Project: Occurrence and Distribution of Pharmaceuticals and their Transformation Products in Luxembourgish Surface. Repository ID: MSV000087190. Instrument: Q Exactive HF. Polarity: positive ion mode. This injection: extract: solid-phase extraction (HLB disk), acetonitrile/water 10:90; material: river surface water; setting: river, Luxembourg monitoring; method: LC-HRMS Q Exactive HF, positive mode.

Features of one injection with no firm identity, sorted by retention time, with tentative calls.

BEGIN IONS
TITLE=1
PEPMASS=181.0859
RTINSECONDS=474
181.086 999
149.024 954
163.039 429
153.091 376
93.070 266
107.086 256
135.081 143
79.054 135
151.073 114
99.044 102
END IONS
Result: Ion formula C10H13O3+; adduct and structure open.

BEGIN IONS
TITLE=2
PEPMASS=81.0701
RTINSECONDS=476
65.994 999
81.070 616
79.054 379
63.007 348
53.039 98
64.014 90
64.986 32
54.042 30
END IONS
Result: Ion formula C6H9+; adduct and structure open. Possibly formed in the source.

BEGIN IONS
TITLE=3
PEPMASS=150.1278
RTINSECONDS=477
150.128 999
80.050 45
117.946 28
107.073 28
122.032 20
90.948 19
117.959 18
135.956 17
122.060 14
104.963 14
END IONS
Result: Ion formula C10H16N+; adduct and structure open.

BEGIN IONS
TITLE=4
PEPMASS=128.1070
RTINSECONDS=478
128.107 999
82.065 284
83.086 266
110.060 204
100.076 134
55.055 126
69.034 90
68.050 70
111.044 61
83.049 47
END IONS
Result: Likely formula C7H13NO ([M+H]+, ion C7H14NO+).
Annotated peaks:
- 128.107: C7H14NO+ precursor
- 100.076: C5H10NO+ loss of C2H4
- 83.086: C6H11+ loss of CH3NO
- 83.049: C5H7O+ loss of C2H7N
- 82.065: C5H8N+ loss of C2H6O
- 69.034: C4H5O+ loss of C3H9N
- 68.050: C4H6N+ loss of C3H8O
- 55.055: C4H7+ loss of C3H7NO

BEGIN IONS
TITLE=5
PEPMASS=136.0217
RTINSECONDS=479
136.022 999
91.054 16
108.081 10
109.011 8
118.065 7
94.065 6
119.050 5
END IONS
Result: Best ion formula, uncertain: C7H6NS+.

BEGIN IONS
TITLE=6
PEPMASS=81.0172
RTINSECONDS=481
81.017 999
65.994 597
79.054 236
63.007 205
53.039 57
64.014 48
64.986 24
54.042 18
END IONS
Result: Losses from the precursor: H2O to 63.007. No formula scored well. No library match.

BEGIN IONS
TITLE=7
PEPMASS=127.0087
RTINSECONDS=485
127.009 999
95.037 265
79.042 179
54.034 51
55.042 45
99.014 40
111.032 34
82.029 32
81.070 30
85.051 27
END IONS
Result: Losses from the precursor: CO to 99.014. Small ions: 82.029 C4H4NO+, 54.034 C3H4N+. No formula scored well. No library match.

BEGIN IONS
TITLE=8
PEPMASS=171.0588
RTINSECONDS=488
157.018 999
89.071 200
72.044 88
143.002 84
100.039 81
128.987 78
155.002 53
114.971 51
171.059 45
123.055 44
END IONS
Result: Small ions: 72.044 C3H6NO+. No formula scored well. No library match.

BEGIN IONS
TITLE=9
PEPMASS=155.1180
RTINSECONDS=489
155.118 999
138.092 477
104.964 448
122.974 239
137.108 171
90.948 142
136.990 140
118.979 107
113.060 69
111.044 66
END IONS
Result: Likely formula C8H14N2O ([M+H]+, ion C8H15N2O+).

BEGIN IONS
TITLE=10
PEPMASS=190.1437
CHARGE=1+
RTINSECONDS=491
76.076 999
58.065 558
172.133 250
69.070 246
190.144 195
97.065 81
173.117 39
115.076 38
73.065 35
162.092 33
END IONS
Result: [M+H]+ of C9H19NO3; best candidate, uncertain: 6-hydroxy-N-(3-hydroxypropyl)hexanamide, O=C(CCCCCO)NCCCO.
Ranked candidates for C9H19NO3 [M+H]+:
- 6-hydroxy-N-(3-hydroxypropyl)hexanamide, O=C(CCCCCO)NCCCO: 0.68
- 6-hydroxy-N-(2-hydroxypropyl)hexanamide, CC(O)CNC(=O)CCCCCO: 0.09
- something else: 0.23
Annotated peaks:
- 190.144: C9H20NO3+ precursor
- 172.133: C9H18NO2+ loss of H2O
- 97.065: C6H9O+ loss of C3H11NO2
- 76.076: C3H10NO+
- 69.070: C5H9+
- 58.065: C3H8N+

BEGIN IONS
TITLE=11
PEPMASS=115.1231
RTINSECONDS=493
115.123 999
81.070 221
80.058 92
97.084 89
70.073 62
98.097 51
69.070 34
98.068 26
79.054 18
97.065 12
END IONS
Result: Likely formula C6H14N2 ([M+H]+, ion C6H15N2+).

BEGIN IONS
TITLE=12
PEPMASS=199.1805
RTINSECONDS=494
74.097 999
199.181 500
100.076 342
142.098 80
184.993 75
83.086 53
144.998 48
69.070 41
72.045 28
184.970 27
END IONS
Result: [M+H]+ of C11H22N2O; a weak lead is 3-cyclohexyl-1,1-diethylurea, CCN(CC)C(=O)NC1CCCCC1 or something close to it.
Ranked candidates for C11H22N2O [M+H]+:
- 3-cyclohexyl-1,1-diethylurea, CCN(CC)C(=O)NC1CCCCC1: 0.28
- something else: 0.72
Annotated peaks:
- 199.181: C11H23N2O+ precursor
- 100.076: C5H10NO+ loss of C6H13N
- 83.086: C6H11+
- 74.097: C4H12N+
- 69.070: C5H9+

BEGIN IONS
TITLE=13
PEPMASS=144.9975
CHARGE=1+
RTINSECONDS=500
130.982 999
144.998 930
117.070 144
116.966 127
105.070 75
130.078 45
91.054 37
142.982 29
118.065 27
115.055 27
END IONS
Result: Likely inorganic or metal-containing ion.

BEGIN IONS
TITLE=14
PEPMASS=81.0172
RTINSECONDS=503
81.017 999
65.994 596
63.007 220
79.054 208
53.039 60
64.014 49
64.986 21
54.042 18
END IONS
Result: Losses from the precursor: H2O to 63.007. No formula scored well. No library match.

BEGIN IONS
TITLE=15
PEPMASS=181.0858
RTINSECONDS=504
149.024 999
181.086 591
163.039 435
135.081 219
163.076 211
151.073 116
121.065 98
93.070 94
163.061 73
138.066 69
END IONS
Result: Ion formula C10H13O3+; adduct and structure open.

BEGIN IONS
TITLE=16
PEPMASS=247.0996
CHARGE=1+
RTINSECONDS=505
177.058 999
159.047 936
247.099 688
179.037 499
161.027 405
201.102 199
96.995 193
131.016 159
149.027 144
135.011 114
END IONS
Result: Losses from the precursor: C5H8 to 179.037. Candidate ion formulas, none certain: C11H19O4S+, score 0.87. If right, neutral C11H18O4S, [M+H]+. Under C11H19O4S+: fragment formulas: 179.037 C6H11O4S+, 177.058 C7H13O3S+, 161.027 C6H9O3S+, 159.047 C7H11O2S+, 149.027 C5H9O3S+, 135.011 C4H7O3S+, 131.016 C5H7O2S+, 96.995 CH5O3S+. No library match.

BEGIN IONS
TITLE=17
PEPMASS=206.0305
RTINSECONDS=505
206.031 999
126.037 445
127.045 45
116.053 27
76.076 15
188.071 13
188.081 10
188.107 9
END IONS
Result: Likely formula C7H11NO2S2 ([M+H]+, ion C7H12NO2S2+).
Annotated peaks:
- 206.031: C7H12NO2S2+ precursor
- 126.037: C6H8NS+ loss of CH4O2S
- 116.053: C5H10NS+ loss of C2H2O2S

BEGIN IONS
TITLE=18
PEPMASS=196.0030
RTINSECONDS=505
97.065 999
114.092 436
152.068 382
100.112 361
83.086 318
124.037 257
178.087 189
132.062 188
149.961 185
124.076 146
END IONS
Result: Likely iron adduct ion: FeC4H12O5+. A better scan would help confirm this.

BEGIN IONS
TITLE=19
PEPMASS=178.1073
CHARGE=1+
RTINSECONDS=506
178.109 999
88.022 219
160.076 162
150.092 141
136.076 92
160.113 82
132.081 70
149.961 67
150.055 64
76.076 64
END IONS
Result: Best ion formula, uncertain: C7H16NO4+.

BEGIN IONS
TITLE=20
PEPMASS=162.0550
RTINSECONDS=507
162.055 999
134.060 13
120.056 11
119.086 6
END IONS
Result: Likely formula C9H7NO2 ([M+H]+, ion C9H8NO2+).

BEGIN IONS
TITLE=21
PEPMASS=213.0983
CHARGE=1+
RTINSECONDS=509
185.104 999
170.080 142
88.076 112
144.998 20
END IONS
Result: [M+H]+ of C8H12N4O3; best candidate, uncertain: CN(C=O)c1c(N)n(C)c(=O)n(C)c1=O.
Ranked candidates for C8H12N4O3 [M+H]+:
- CN(C=O)c1c(N)n(C)c(=O)n(C)c1=O: 0.69
- something else: 0.31
Annotated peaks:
- 185.104: C7H13N4O2+ loss of CO
- 170.080: C6H10N4O2+•
- 88.076: C4H10NO+

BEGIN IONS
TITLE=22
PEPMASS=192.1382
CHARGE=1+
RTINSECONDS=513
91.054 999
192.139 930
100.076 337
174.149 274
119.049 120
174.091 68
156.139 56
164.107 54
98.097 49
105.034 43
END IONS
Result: Likely formula C12H17NO ([M+H]+, ion C12H18NO+).
Annotated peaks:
- 192.139: C12H18NO+ precursor
- 164.107: C10H14NO+ loss of C2H4
- 119.049: C8H7O+ loss of C4H11N
- 105.034: C7H5O+ loss of C5H13N
- 100.076: C5H10NO+ loss of C7H8
- 98.097: C6H12N+ loss of C6H6O
- 91.054: C7H7+

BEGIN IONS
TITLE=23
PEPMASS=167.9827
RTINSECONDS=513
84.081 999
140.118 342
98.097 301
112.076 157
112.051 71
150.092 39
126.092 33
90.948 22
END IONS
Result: Likely inorganic or metal-containing ion. A better scan would help confirm this.

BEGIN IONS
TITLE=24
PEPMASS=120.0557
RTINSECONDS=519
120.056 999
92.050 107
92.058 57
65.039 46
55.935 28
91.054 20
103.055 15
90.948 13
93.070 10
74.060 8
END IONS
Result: Ion formula C6H6N3+; adduct and structure open.

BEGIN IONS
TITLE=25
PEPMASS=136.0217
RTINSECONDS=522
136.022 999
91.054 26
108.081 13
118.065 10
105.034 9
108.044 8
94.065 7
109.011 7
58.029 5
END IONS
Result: Best ion formula, uncertain: C7H6NS+.

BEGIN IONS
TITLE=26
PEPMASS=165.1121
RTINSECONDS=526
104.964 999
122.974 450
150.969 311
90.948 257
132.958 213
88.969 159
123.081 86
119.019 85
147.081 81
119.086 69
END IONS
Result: No formula scored well. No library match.

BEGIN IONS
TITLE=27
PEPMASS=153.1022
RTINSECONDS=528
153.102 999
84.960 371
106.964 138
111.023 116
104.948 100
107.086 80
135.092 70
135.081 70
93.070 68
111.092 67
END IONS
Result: Best ion formula, uncertain: C8H13N2O+.

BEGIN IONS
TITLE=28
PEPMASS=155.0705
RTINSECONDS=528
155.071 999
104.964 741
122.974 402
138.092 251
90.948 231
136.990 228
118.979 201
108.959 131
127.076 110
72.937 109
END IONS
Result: Ion formula C8H11O3+; adduct and structure open. Possibly formed in the source.

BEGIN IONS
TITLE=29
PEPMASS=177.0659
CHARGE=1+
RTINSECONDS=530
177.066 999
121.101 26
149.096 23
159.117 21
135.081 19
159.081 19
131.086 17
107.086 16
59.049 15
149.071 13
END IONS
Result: Best ion formula, uncertain: C9H9N2O2+.

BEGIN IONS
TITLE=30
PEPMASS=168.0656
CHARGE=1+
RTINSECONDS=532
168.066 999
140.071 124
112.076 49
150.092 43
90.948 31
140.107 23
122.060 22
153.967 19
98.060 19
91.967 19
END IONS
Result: Likely formula C8H9NO3 ([M+H]+, ion C8H10NO3+).
Annotated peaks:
- 168.066: C8H10NO3+ precursor
- 140.071: C7H10NO2+ loss of CO
- 122.060: C7H8NO+ loss of CH2O2
- 112.076: C6H10NO+ loss of C2O2
- 98.060: C5H8NO+ loss of C3H2O2

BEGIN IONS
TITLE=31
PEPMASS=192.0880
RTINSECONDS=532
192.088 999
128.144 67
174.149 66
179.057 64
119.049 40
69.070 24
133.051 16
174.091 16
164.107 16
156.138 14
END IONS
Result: Best ion formula, uncertain: C8H10N5O+. The call may need more than this one scan.

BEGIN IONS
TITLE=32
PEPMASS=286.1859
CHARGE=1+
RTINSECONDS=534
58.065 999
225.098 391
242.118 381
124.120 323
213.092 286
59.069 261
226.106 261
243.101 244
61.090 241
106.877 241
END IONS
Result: Best ion formula, uncertain: C11H28NO7+. This ion alone may not settle the call.

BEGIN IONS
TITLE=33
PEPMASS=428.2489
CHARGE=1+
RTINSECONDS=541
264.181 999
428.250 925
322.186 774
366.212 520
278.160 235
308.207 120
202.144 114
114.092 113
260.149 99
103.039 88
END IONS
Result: Candidate ion formulas, none certain: C18H38NO10+, score 0.64. Under C18H38NO10+: assigned ions: 366.212 C16H32NO8+, 322.186 C14H28NO7+, 308.207 C14H30NO6+, 278.160 C12H24NO6+, 264.181 C12H26NO5+, 202.144 C10H20NO3+, 103.039 C4H7O3+. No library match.

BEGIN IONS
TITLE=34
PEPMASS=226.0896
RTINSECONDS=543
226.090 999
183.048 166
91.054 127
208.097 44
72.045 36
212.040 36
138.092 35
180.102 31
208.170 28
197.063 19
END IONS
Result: Candidate ion formulas, none certain: C11H16NO2S+, score 0.57. If right, neutral C11H15NO2S, [M+H]+. Under C11H16NO2S+: assigned ions: 197.063 C10H13O2S+, 183.048 C9H11O2S+, 180.102 C10H14NO2+, 138.092 C8H12NO+, 91.054 C7H7+, 72.045 C3H6NO+. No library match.
